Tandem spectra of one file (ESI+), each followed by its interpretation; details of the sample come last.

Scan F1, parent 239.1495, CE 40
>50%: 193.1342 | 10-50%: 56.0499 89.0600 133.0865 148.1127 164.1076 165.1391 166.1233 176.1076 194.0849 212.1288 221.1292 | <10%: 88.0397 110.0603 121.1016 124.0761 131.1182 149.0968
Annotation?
Small ions: 166.1233 C10H16NO+, 165.1391 C10H17N2+, 164.1076 C10H14NO+, 133.0865 C6H13O3+, 110.0603 C6H8NO+, 89.0600 C4H9O2+, 56.0499 C3H6N+. The spectrum may be mixed. tR 393 s.

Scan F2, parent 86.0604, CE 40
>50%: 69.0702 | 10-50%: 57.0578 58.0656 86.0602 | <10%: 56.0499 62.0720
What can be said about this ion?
Composition C4H8NO+; not identified further. This scan alone may not settle the call. The spectrum may be mixed. tR 392 s.

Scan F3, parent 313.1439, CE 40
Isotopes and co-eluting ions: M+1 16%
>50%: 91.0545 [C7H7+] | 10-50%: 149.0238 [C8H5O3+] 193.1339 | <10%: 105.0452
What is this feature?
[M+H]+ of C19H20O4; probably Benzyl butyl phthalate, CCCCOC(=O)c1ccccc1C(=O)OCc1ccccc1 or a near isomer. Estimated probability 0.85. tR 395 s.
Structure candidates for C19H20O4 [M+H]+, most likely first: Benzyl butyl phthalate, CCCCOC(=O)c1ccccc1C(=O)OCc1ccccc1 0.85 | none of these 0.15

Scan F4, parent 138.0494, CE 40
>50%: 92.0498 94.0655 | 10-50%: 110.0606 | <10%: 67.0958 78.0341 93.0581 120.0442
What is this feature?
Composition C5H5N4O+; not identified further. The selected precursor is its M+1 isotope peak. The spectrum may be mixed. tR 393 s.

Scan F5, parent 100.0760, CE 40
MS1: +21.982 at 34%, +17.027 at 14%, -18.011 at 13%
>50%: 100.0760 [C5H10NO+ precursor] | <10%: 55.0545 [C4H7+] 58.0291 [C2H4NO+] 69.0338 [C4H5O+] 71.9115 72.0446 [C3H6NO+] 72.0559 74.9985 77.9748 82.0653 [C5H8N+]
Which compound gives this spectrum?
Ion C5H10NO+, likely [M+H]+ of C5H9NO; structure open. Estimated probability 0.74. tR 396 s.

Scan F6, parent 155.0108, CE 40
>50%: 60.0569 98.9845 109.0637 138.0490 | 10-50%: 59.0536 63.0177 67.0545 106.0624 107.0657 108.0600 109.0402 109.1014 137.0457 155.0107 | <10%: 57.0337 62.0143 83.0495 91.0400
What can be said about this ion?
Ion formula probably C3H8O5P+. The call may need more than this one scan. Much of the strong signal is not assigned to this ion. The spectrum may be mixed. tR 401 s.

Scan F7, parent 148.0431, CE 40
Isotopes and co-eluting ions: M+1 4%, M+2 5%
>50%: 74.0062 [C2H4NS+] 120.0118 [C3H6NO2S+] 148.0433 [C5H10NO2S+ precursor] | 10-50%: 65.0389 [C5H5+] 93.0337 102.0010 [C3H4NOS+] 121.0288 121.0395 | <10%: 65.9702 119.1192
What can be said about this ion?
Ion formula probably C5H10NO2S+. Another ion of the same compound would help confirm this. Estimated probability 0.81. tR 402 s.

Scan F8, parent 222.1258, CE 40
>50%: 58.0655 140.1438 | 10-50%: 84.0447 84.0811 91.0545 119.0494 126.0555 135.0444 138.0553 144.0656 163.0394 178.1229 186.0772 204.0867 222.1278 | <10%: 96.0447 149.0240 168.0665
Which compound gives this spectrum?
Small ions: 140.1438 C9H18N+, 138.0553 C7H8NO2+, 126.0555 C6H8NO2+, 96.0447 C5H6NO+, 91.0545 C7H7+, 84.0811 C5H10N+, 84.0447 C4H6NO+, 58.0655 C3H8N+. The spectrum may be mixed. tR 397 s.

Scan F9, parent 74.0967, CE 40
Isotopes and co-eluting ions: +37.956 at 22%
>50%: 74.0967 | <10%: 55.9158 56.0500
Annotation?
Composition C4H12N+; not identified further. This scan alone may not settle the call. tR 392 s.

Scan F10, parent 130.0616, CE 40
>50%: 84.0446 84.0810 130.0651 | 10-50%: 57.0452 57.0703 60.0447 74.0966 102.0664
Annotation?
Small ions: 102.0664 C3H8N3O+, 84.0446 C4H6NO+, 60.0447 C2H6NO+, 57.0703 C4H9+, 57.0452 C2H5N2+. The spectrum may be mixed. tR 396 s.

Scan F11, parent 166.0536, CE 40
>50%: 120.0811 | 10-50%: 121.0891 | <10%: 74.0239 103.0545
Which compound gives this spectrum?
Ion formula probably C5H12NO3S+. Much of the strong signal is not assigned to this ion. The spectrum may be mixed. tR 401 s.

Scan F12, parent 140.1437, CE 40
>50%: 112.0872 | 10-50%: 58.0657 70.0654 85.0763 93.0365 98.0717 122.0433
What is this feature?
Ion formula probably C9H18N+. The spectrum may be mixed. tR 401 s.

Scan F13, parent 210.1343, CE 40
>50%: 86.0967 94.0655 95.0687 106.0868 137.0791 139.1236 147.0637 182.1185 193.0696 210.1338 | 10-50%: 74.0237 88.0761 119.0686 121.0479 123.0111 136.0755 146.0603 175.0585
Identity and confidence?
Ion formula probably C8H20NO5+. The call may need more than this one scan. The spectrum may be mixed. tR 393 s.

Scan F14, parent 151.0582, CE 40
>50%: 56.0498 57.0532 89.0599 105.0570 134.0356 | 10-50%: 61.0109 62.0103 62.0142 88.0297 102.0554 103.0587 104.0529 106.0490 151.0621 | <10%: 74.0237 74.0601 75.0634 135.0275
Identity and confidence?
Small ions: 74.0601 C3H8NO+, 74.0237 C2H4NO2+, 56.0498 C3H6N+. The spectrum may be mixed. tR 400 s.

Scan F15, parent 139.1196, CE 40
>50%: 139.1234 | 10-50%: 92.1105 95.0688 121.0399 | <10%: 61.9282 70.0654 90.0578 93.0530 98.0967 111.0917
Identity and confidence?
Not annotated. tR 393 s.

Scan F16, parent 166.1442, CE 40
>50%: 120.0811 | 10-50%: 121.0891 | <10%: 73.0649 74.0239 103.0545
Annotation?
Ion formula probably C7H20NO3+. The call may need more than this one scan. Much of the strong signal is not assigned to this ion. The spectrum may be mixed. tR 402 s.

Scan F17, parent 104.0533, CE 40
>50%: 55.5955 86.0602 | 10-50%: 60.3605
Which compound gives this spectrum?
Composition C4H10NS+; not identified further. This scan alone may not settle the call. Much of the strong signal is not assigned to this ion. The spectrum may be mixed. tR 392 s.

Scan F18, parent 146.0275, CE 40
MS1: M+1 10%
>50%: 61.0110 [C2H5S+] 75.0264 [C3H7S+] 146.0270 [C5H8NO2S+ precursor]
Best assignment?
Ion formula probably C5H8NO2S+. This scan alone may not settle the call. Estimated probability 0.87. tR 398 s.

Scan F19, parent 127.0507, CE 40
>50%: 81.0450 [C4H5N2+] | 10-50%: 81.0702 84.0812 85.0510 109.0649 127.0509 [C5H7N2O2+ precursor]
What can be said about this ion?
Ion C5H7N2O2+, likely [M+H]+ of C5H6N2O2; structure open. Estimated probability 0.78. The spectrum may be mixed. tR 399 s.
Structure candidates for C5H6N2O2 [M+H]+, most likely first: 4-imidazoleacetic acid, O=C(O)Cc1cnc[nH]1 0.30 | 1-Imidazoleacetic acid, O=C(O)Cn1ccnc1 0.11 | none of these 0.59

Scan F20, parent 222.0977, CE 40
>50%: 58.0655 [C3H8N+] 138.0554 [C7H8NO2+] 140.1437 | 10-50%: 84.0446 [C4H6NO+] 84.0809 [C5H10N+] 119.0496 126.0553 [C6H8NO2+] 135.0446 144.0658 [C6H10NO3+] 163.0398 168.0656 [C8H10NO3+] 178.1233 186.0762 [C8H12NO4+] 204.0867 [C8H14NO5+] | <10%: 91.0545 [C7H7+] 96.0446 [C5H6NO+] 107.0493 [C7H7O+] 149.0240
What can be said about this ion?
Ion C8H16NO6+, likely [M+H]+ of C8H15NO6; structure open. Estimated probability 0.95. The spectrum may be mixed. tR 401 s.
Structure candidates for C8H15NO6 [M+H]+, most likely first: N-acetylglucosamine, CC(=O)NC1C(O)OC(CO)C(O)C1O 0.18 | N-Acetyl-D-Mannosamine, CC(=O)NC(C=O)C(O)C(O)C(O)CO 0.11 | none of these 0.71

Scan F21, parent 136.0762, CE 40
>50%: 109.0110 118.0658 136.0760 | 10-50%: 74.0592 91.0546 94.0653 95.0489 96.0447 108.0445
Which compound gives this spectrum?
Mass differences fit H2O to 118.0658, C2H2O to 94.0653. Small ions: 118.0658 C8H8N+, 108.0445 C6H6NO+, 96.0447 C5H6NO+, 94.0653 C6H8N+, 91.0546 C7H7+. The spectrum may be mixed. tR 394 s.

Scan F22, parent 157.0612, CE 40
>50%: 111.0556 [C5H7N2O+] | 10-50%: 74.9278 83.0607 [C4H7N2+] 113.1076 115.9544 115.9643 133.9651 157.0612 [C6H9N2O3+ precursor] | <10%: 60.0569 70.0655 [C4H8N+] 74.9376 82.0528 96.0810 110.0629
What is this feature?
Tentatively O=C(O)C(O)Cc1c[nH]cn1 (C6H8N2O3, [M+H]+). Estimated probability 0.53. The spectrum may be mixed. tR 400 s.
Structure candidates for C6H8N2O3 [M+H]+, most likely first: O=C(O)C(O)Cc1c[nH]cn1 0.53 | none of these 0.47

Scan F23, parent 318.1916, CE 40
>50%: 85.0287 [C4H5O2+] 318.1916 [C15H28NO6+ precursor] | 10-50%: 60.0812 [C3H10N+] 83.0857 [C6H11+] 111.0808 [C7H11O+] 157.0865 [C8H13O3+] 175.0970 [C8H15O4+] 259.1176 [C12H19O6+] | <10%: 55.0546 [C4H7+] 139.0756 [C8H11O2+] 300.1447
What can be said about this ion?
Tentatively the lipid CAR 8:1;O2 (C15H27NO6, [M+H]+). Estimated probability 0.69. tR 395 s.

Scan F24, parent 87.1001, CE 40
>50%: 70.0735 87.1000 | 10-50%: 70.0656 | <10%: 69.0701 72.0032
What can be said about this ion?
Ion formula probably C5H12N+. The selected precursor is its M+1 isotope peak. tR 396 s.

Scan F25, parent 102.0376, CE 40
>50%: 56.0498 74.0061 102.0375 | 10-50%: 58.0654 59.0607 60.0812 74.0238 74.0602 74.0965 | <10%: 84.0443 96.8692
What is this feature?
Mass differences fit C2H4 to 74.0061. Small ions: 56.0498 C3H6N+. The spectrum may be mixed. tR 402 s.

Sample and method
Acquired on: Thermo Q Exactive HF-X Orbitrap
Preparation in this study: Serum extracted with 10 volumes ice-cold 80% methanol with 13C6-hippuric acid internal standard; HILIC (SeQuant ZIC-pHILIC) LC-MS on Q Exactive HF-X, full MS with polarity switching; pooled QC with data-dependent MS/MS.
Method: positive ion data-dependent MS/MS
Run type: pooled QC
Sample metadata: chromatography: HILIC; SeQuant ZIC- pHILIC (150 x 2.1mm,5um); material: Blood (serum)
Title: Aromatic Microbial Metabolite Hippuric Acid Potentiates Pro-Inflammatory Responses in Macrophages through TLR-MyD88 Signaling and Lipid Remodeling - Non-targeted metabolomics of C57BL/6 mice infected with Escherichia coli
